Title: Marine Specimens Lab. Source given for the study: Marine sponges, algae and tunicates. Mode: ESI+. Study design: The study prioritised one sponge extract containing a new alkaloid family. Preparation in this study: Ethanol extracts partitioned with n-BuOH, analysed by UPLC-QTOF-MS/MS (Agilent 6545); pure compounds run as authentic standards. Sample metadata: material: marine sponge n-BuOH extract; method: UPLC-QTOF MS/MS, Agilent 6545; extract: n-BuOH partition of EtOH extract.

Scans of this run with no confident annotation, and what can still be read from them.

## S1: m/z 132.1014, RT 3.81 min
51.0213 5
57.9354 3
58.0648 100 C3H8N+ (loss of C3H6O2)
59.0710 11
65.0386 5 C5H5+ (loss of CH9NO2)
77.0379 10
79.0512 3
91.0535 11
115.0528 5
Interpretation: Ion formula C6H14NO2+; adduct and structure open. This scan alone may not settle the call.
Ranked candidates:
  (3-hydroxy-2-oxopropyl)-trimethylazanium, C[N+](C)(C)CC(=O)CO as [M]+, p=4%
  Alanine betaine, CC(C(=O)[O-])[N+](C)(C)C as [M]+, p=4%
  (2-methoxy-2-oxoethyl)-trimethylazanium, COC(=O)C[N+](C)(C)C as [M]+, p=3%
  none of these, p=89%

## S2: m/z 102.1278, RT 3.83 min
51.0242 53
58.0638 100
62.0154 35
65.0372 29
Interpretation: Likely formula C6H15N ([M+H]+, ion C6H16N+).

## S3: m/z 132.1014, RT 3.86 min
58.0653 100 C3H8N+ (loss of C3H6O2)
59.0689 15
65.0371 13 C5H5+ (loss of CH9NO2)
73.0281 4
77.0363 9
91.0510 4
92.0601 4
94.8983 4
115.0534 3
Interpretation: Likely formula C6H13NO2 ([M+H]+, ion C6H14NO2+).
Ranked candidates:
  Alanine betaine, CC(C(=O)[O-])[N+](C)(C)C as [M+H]+, p=32%
  (2-methoxy-2-oxoethyl)-trimethylazanium, COC(=O)C[N+](C)(C)C as [M]+, p=7%
  Beta-alanine betaine, C[N+](C)(C)CCC(=O)[O-] as [M+H]+, p=4%
  (3-hydroxy-2-oxopropyl)-trimethylazanium, C[N+](C)(C)CC(=O)CO as [M]+, p=4%
  none of these, p=53%

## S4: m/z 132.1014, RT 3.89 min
57.0548 4
58.0655 100 C3H8N+ (loss of C3H6O2)
58.9876 4
59.0718 14
61.0123 5
62.9286 3
73.0258 6
77.0355 4
79.0518 10
91.0530 4
115.0569 4
Interpretation: Ion formula C6H14NO2+; adduct and structure open. This scan alone may not settle the call.
Ranked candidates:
  Alanine betaine, CC(C(=O)[O-])[N+](C)(C)C as [M+H]+, p=30%
  (2-methoxy-2-oxoethyl)-trimethylazanium, COC(=O)C[N+](C)(C)C as [M]+, p=6%
  Beta-alanine betaine, C[N+](C)(C)CCC(=O)[O-] as [M+H]+, p=4%
  (3-hydroxy-2-oxopropyl)-trimethylazanium, C[N+](C)(C)CC(=O)CO as [M]+, p=3%
  none of these, p=57%

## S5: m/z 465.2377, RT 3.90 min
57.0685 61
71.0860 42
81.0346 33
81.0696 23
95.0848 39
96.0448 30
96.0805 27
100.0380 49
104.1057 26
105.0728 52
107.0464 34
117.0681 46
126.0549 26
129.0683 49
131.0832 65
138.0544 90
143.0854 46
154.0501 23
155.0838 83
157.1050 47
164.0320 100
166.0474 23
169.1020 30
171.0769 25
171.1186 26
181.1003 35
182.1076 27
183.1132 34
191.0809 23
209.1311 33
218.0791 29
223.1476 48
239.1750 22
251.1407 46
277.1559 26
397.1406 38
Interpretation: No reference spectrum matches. No confident formula. By mass alone: 143.0854 C11H11+, 104.1057 C5H14NO+, 81.0346 C5H5O+, 71.0860 C5H11+, 57.0685 C4H9+. Often a marker: 104.1057 (choline); isomers are possible.

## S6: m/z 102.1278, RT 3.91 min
51.0223 21
58.0644 100 C3H8N+ (loss of C3H8)
59.0618 11
74.9207 8
Interpretation: Likely Triethylamine, CCN(CC)CC (C6H15N, [M+H]+). Likely class: Organonitrogen compounds.
Ranked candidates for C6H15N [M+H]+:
  Triethylamine, CCN(CC)CC, p=76%
  none of these, p=24%

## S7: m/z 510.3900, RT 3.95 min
57.0350 7
57.0710 60 C4H9+
60.0813 14 C3H10N+
69.0705 8 C5H9+
70.0676 5
71.0489 6 C4H7O+
71.0851 29 C5H11+
73.0296 86 C3H5O2+
79.0545 6 C6H7+
83.0877 7
85.1008 14 C6H13+
86.0970 57 C5H12N+
89.0592 79
95.0862 8 C7H11+
98.9858 6
99.0798 6 C6H11O+
104.1081 100 C5H14NO+
112.1232 6
115.0743 5 C6H11O2+
123.0818 6
125.0008 25 C2H6O4P+
129.0670 9
133.0862 15
135.0797 6 C9H11O+
135.1157 9 C10H15+
149.1364 7
166.0612 10 C5H13NO3P+
184.0708 35
214.0802 7
233.1280 7 C11H22O3P+
293.0316 9
314.1548 6
357.2408 6 C16H38O6P+
393.2843 6
442.2424 9
455.1877 5
Interpretation: Tentatively the lipid LPC O-18:0 (C26H56NO6P, [M+H]+).

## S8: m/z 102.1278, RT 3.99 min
50.0154 10
51.0216 29
58.0653 100 C3H8N+ (loss of C3H8)
77.0391 12
Interpretation: Likely Triethylamine, CCN(CC)CC (C6H15N, [M+H]+). Likely class: Organonitrogen compounds.
Ranked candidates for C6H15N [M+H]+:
  Triethylamine, CCN(CC)CC, p=76%
  none of these, p=24%

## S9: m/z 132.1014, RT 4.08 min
53.9385 12
58.0644 100 C3H8N+ (loss of C3H6O2)
59.0676 13
60.0823 6
64.9274 3
73.0271 6 C3H5O2+ (loss of C3H9N)
78.0462 6
Interpretation: Ion formula C6H14NO2+; adduct and structure open. This scan alone may not settle the call.
Ranked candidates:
  Beta-alanine betaine, C[N+](C)(C)CCC(=O)[O-] as [M]+, p=23%
  Alanine betaine, CC(C(=O)[O-])[N+](C)(C)C as [M+H]+, p=6%
  (3-hydroxy-2-oxopropyl)-trimethylazanium, C[N+](C)(C)CC(=O)CO as [M]+, p=5%
  (2-methoxy-2-oxoethyl)-trimethylazanium, COC(=O)C[N+](C)(C)C as [M]+, p=4%
  none of these, p=62%

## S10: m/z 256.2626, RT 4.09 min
55.0535 19 C4H7+
57.0689 100 C4H9+
59.0362 16
67.0539 22 C5H7+
71.0518 13
71.0822 36
74.0626 5
80.0545 11
88.0743 20 C4H10NO+
93.0110 22
95.0841 4
96.0742 11
105.0722 8
107.0590 8
108.0540 11
141.0718 8
143.0915 11
148.0842 9
152.0618 6
158.0856 4
199.1032 19
Interpretation: Likely formula C16H33NO ([M+H]+, ion C16H34NO+).
Ranked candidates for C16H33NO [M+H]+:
  Palmitamide, CCCCCCCCCCCCCCCC(N)=O, p=34%
  none of these, p=66%

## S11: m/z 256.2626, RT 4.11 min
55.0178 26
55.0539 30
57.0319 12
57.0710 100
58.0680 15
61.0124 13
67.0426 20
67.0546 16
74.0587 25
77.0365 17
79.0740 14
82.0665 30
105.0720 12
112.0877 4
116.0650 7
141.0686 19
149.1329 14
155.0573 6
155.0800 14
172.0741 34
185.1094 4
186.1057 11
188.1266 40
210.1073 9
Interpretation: Likely formula C16H33NO ([M+H]+, ion C16H34NO+).

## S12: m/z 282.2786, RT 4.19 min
55.0156 14
55.0536 78 C4H7+
57.0319 13 C3H5O+
57.0413 8
57.0696 56 C4H9+
58.0739 6
67.0534 10 C5H7+
69.0689 100 C5H9+
71.0839 29 C5H11+
72.0441 7 C3H6NO+
79.0506 10
81.0657 6
86.0557 6
91.0527 5 C7H7+
93.0664 5
97.1021 4 C7H13+
98.1022 7
107.0908 14
114.0910 11 C6H12NO+
135.1147 4
169.0741 13
Interpretation: Likely formula C18H35NO ([M+H]+, ion C18H36NO+). Likely class: Fatty Acyls.

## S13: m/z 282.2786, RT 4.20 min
55.0177 25 C3H3O+
55.0545 100 C4H7+
57.0706 64 C4H9+
60.0812 6 C3H10N+
67.0524 48
69.0698 95 C5H9+
72.0451 12 C3H6NO+
81.0702 26 C6H9+
83.0474 7
83.0876 30
86.0594 8 C4H8NO+
86.1008 15
91.0498 8
93.0725 5
95.0839 10
97.0777 18
105.0690 10 C8H9+
107.0839 13 C8H11+
109.0978 6
111.0825 12
122.1084 7
128.0604 6
145.1088 3
170.0835 11
173.0903 6
182.0971 19
255.1882 6
Interpretation: Likely formula C18H35NO ([M+H]+, ion C18H36NO+). Likely class: Fatty Acyls.

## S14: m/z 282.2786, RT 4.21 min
55.0177 37 C3H3O+
55.0545 100 C4H7+
57.0704 38 C4H9+
58.0650 5 C3H8N+
60.0781 11
67.0550 18 C5H7+
69.0704 35 C5H9+
70.0652 17 C4H8N+
71.0476 4 C4H7O+
71.0849 12 C5H11+
72.0449 7 C3H6NO+
81.0689 10 C6H9+
82.0718 17
83.0498 6 C5H7O+
83.0859 12 C6H11+
84.0874 9
86.0606 9 C4H8NO+
91.0516 14
93.0702 12 C7H9+
95.0900 9
96.0845 5
97.1030 9
100.0761 7 C5H10NO+
102.0889 6
105.0679 12
107.0853 13 C8H11+
121.0984 5
148.1064 10
162.0858 14
250.9915 8
267.0055 6
Interpretation: Likely formula C18H35NO ([M+H]+, ion C18H36NO+). Likely class: Fatty Acyls.

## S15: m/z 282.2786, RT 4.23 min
55.0175 19 C3H3O+
55.0534 100 C4H7+
56.0557 3
57.0682 76
59.0349 9
67.0537 8 C5H7+
69.0330 17 C4H5O+
69.0712 21 C5H9+
70.0627 11
72.0420 19
72.0782 9
75.0239 5
81.0684 4 C6H9+
83.0857 15 C6H11+
84.0839 6
93.0731 5
95.0888 6
96.0826 4
97.1007 8 C7H13+
100.0787 5
108.0688 3
134.0919 10
141.0712 3
173.0835 4
176.1480 9
196.0919 5
196.1323 4
276.0265 7
Interpretation: Ion formula C18H36NO+; adduct and structure open. This scan alone may not settle the call.

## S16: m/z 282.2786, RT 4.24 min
55.0186 7 C3H3O+
55.0540 100 C4H7+
56.0466 11
57.0453 13
57.0710 51 C4H9+
67.0546 44 C5H7+
69.0693 65 C5H9+
72.0453 4
75.0296 19
77.0352 23
79.0521 13
81.0693 9 C6H9+
83.0867 30 C6H11+
87.0444 9
93.0710 11 C7H9+
94.0710 13
95.0841 24 C7H11+
96.0569 19
100.0766 13 C5H10NO+
114.0914 19 C6H12NO+
115.0540 9
124.9995 8
135.1218 9
146.0709 26
155.0842 6
156.1079 11
186.0871 13
193.0960 11
206.0686 9
210.9704 13
242.1693 7
251.9978 7
Interpretation: Likely formula C18H35NO ([M+H]+, ion C18H36NO+).
Ranked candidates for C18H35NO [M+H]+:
  azacyclononadecan-2-one, O=C1CCCCCCCCCCCCCCCCCN1, p=29%
  none of these, p=71%
